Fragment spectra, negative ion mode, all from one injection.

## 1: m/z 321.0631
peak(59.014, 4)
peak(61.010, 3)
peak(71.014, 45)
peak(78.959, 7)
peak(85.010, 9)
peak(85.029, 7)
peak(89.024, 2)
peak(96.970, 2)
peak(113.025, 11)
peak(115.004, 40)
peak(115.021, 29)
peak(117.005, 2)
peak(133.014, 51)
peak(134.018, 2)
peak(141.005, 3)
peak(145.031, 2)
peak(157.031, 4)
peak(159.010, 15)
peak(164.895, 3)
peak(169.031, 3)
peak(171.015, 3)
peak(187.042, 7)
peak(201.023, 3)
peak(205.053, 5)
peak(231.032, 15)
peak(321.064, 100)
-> Losses from the precursor: C6H10O5 to 159.010. Small ions: 115.004 C4H3O4-, 113.025 C5H5O3-, 85.029 C4H5O2-, 71.014 C3H3O2-, 59.014 C2H3O2-. Possible markers: 113.025 (hexuronic acid or hexose fragment). Collision energy 27.5.

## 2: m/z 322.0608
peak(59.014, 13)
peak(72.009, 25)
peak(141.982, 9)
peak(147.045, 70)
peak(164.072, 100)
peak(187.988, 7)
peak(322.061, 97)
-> Ranked ion formulas (unconfirmed): C11H16NO8S- (score 0.19, explains 75%). Small ions: 72.009 C2H2NO2-, 59.014 C2H3O2-. Collision energy 27.5.

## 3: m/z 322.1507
peak(57.079, 4)
peak(59.014, 87) C2H3O2-
peak(71.014, 45) C3H3O2-
peak(83.014, 6) C4H3O2-
peak(85.030, 13) C4H5O2-
peak(89.024, 42) C3H5O3-
peak(96.960, 4)
peak(101.024, 22) C4H5O3-
peak(105.035, 5) C7H5O-
peak(113.024, 16) C5H5O3-
peak(116.051, 19) C8H6N-
peak(117.035, 7) C8H5O-
peak(119.035, 15) C4H7O4-
peak(133.030, 9) C8H5O2- (C5H19NO6 lost)
peak(145.077, 12)
peak(160.041, 43) C9H6NO2- (C4H18O6 lost)
peak(161.025, 11) C9H5O3- (C4H19NO5 lost)
peak(161.045, 7)
peak(175.040, 7) C10H7O3- (C3H17NO5 lost)
peak(177.019, 100) C9H5O4- (C4H19NO4 lost)
peak(202.051, 20)
peak(203.037, 4)
peak(232.062, 4)
peak(262.072, 28)
peak(295.061, 28)
-> Tentative composition C13H24NO8-. Collision energy 27.5.

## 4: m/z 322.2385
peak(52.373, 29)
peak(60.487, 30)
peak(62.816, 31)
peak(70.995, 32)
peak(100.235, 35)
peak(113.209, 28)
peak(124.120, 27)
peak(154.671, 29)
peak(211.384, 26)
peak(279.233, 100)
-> Tentative composition C19H32NO3-. Much of the strong signal is not assigned to this ion. Collision energy 27.5.

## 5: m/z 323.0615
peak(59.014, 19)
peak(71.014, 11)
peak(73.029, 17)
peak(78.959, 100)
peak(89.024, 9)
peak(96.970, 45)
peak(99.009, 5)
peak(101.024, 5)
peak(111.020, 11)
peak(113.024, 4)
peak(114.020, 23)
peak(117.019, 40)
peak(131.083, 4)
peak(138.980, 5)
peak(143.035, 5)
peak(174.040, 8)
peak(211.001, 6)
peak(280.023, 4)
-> Small ions: 117.019 C4H5O4-, 114.020 C4H4NO3-, 111.020 C4H3N2O2-, 101.024 C4H5O3-, 89.024 C3H5O3-, 73.029 C3H5O2-, 71.014 C3H3O2-, 59.014 C2H3O2-. Collision energy 27.5.

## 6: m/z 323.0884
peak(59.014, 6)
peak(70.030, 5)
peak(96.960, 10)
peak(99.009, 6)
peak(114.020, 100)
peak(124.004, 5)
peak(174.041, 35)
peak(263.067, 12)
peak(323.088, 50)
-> Ranked ion formulas (unconfirmed): C14H15N2O7- (score 0.77, explains 80%). If right, neutral C14H16N2O7, [M-H]-. Under C14H15N2O7-: fragments: 263.067 C12H11N2O5-, 174.041 C6H8NO5-, 114.020 C4H4NO3-, 99.009 C4H3O3-, 70.030 C3H4NO-, 59.014 C2H3O2-. Losses from the precursor: C2H4O2 to 263.067. Collision energy 27.5.

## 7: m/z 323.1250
peak(59.014, 61) C2H3O2-
peak(71.014, 11) C3H3O2-
peak(89.025, 13) C3H5O3-
peak(101.025, 10) C4H5O3-
peak(121.030, 5) C7H5O2-
peak(160.064, 16) C9H8N2O-•
peak(161.072, 58) C9H9N2O- (C6H10O5 lost)
peak(175.088, 41) C10H11N2O- (C5H8O5 lost)
peak(189.067, 100) C10H9N2O2- from *n1c(=O)c(=O)[nH]c2cc(C)c(C)cc21
peak(203.083, 48) C11H11N2O2- from *Cn1c(=O)c(=O)[nH]c2cc(C)c(C)cc21
peak(287.057, 7)
peak(295.060, 6)
peak(323.125, 41) precursor
-> Likely Quinoxalinedione + 2Methyl +, Cc1cc2[nH]c(=O)c(=O)n(CC(O)C(O)C(O)CO)c2cc1C (C15H20N2O6, [M-H]-). Collision energy 27.5.
Chance of each structure for C15H20N2O6 [M-H]-: 0.83 Quinoxalinedione + 2Methyl +, Cc1cc2[nH]c(=O)c(=O)n(CC(O)C(O)C(O)CO)c2cc1C; 0.17 none of these

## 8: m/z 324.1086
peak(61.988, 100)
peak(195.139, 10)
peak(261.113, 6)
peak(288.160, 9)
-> Tentative composition C15H18NO7-. Collision energy 27.5.

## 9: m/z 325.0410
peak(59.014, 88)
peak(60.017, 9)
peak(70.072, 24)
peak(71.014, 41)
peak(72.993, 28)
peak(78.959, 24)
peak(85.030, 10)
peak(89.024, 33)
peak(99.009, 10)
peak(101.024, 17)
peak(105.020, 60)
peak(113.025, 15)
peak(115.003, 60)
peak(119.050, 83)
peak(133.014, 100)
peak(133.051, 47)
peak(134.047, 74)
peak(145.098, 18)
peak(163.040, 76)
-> Ranked ion formulas (unconfirmed): C10H13O12- (score 0.82, explains 68%). If right, neutral C10H14O12, [M-H]-. Under C10H13O12-: main product ions: 133.051 C5H9O4-, 133.014 C4H5O5-, 115.003 C4H3O4-, 113.025 C5H5O3-, 105.020 C3H5O4-, 101.024 C4H5O3-, 99.009 C4H3O3-, 89.024 C3H5O3-, 85.030 C4H5O2-, 72.993 C2HO3-, 71.014 C3H3O2-, 59.014 C2H3O2-. Collision energy 27.5.

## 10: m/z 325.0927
peak(59.014, 7) C2H3O2-
peak(117.035, 21) C8H5O-
peak(119.050, 4) C8H7O-
peak(145.030, 100) C9H5O2- (C6H12O6 lost)
peak(146.033, 6)
peak(163.040, 8) C9H7O3- (C6H10O5 lost)
peak(325.093, 6) precursor
-> [M-H]- of C15H18O8; a weak lead is O=C(C=Cc1ccc(O)cc1)OC1C(O)OC(CO)C(O)C1O or something close to it. Collision energy 27.5.
Chance of each structure for C15H18O8 [M-H]-: 0.22 O=C(C=Cc1ccc(O)cc1)OC1C(O)OC(CO)C(O)C1O; 0.03 O=C(C=Cc1ccc(O)cc1)OC1C(CO)OC(O)C(O)C1O; 0.75 none of these

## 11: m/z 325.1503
peak(59.014, 100) C2H3O2-
peak(71.014, 5) C3H3O2-
peak(101.024, 7) C4H5O3-
peak(119.050, 5) C8H7O-
peak(134.047, 69)
peak(161.046, 6) C6H9O5- (C7H16O4 lost)
peak(163.040, 4) C9H7O3- (C4H18O6 lost)
peak(265.129, 18) C11H21O7- (C2H4O2 lost)
-> Ion C13H25O9-, likely [M+CH3COO]- of C11H22O7; structure open. Collision energy 27.5.

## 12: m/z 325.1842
peak(183.012, 51) C8H7O3S- (C10H22 lost)
peak(184.019, 5)
peak(197.028, 4) C9H9O3S- (C9H20 lost)
peak(325.184, 100) precursor
-> [M-H]- of C18H30O3S; a weak lead is 4-dodecan-6-ylbenzenesulfonic acid, CCCCCCC(CCCCC)c1ccc(S(=O)(=O)O)cc1 or something close to it. Collision energy 27.5.
Chance of each structure for C18H30O3S [M-H]-: 0.30 4-dodecan-3-ylbenzenesulfonic acid, CCCCCCCCCC(CC)c1ccc(S(=O)(=O)O)cc1; 0.09 4-dodecan-2-ylbenzenesulfonic acid, CCCCCCCCCCC(C)c1ccc(S(=O)(=O)O)cc1; 0.03 4-dodecan-6-ylbenzenesulfonic acid, CCCCCCC(CCCCC)c1ccc(S(=O)(=O)O)cc1; 0.03 4-(4,6,8-trimethylnonan-3-yl)benzenesulfonic acid, CCC(c1ccc(S(=O)(=O)O)cc1)C(C)CC(C)CC(C)C; 0.55 none of these

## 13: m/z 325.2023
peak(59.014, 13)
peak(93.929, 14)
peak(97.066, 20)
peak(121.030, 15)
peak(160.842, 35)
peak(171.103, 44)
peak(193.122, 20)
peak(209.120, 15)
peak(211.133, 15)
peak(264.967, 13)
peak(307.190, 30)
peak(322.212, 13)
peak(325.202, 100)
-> Ion C18H29O5-, likely [M-H]- of C18H30O5; structure open. Collision energy 27.5.

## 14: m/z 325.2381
peak(121.030, 4) C7H5O2-
peak(153.092, 3) C9H13O2- (C10H20O2 lost)
peak(171.103, 75) C9H15O3- (C10H18O lost)
peak(293.211, 11)
peak(310.214, 5)
peak(325.238, 100) precursor
-> Ion C19H33O4-, likely [M-H]- of C19H34O4; structure open. Collision energy 27.5.

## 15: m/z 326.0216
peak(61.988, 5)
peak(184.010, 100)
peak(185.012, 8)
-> Ranked ion formulas (unconfirmed): C13H7F3N3O2S- (score 0.64, explains 76%). If right, neutral C13H8F3N3O2S, [M-H]-. Collision energy 27.5.

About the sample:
Source given for the study: Pinellia ternata
Instrument: Q Exactive
Study: Reference metabolome of Pinellia ternata, several tissues, redundant spectra removed
